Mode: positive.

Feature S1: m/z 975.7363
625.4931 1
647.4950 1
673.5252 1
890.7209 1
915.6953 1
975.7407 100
Tentative composition C63H100NaO6+. Another ion of the same compound would help confirm this. RT = 607 s

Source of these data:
Sample origin: Ovis aries
Sample: dose: low; treatment: gestational BPA; material: plasma
Dataset: Metabolomics Workbench ST000686 - GNPS - Lipodomics and Gestational bisphenol A (BPA) exposure
Keywords: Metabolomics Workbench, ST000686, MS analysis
